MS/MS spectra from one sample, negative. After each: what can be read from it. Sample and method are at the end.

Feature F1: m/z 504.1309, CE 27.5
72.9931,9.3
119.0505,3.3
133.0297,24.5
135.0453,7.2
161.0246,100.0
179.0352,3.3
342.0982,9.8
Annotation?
Small ions: 72.9931 C2HO3-. Ranked ion formulas (unconfirmed): C27H22NO9- (93% of fragment height). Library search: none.

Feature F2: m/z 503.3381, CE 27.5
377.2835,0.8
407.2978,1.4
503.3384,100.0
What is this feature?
C30H47O6-; most likely C30H48O6 as [M-H]-. No structure assigned.

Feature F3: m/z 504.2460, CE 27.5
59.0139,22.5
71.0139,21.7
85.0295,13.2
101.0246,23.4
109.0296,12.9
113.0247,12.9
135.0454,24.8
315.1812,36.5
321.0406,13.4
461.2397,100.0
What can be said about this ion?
Precursor loses HNCO to 461.2397. Small ions: 113.0247 C5H5O3-, 109.0296 C6H5O2-, 101.0246 C4H5O3-, 85.0295 C4H5O2-, 71.0139 C3H3O2-, 59.0139 C2H3O2-. Ranked ion formulas (unconfirmed): C23H38NO11- (84% of fragment height). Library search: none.
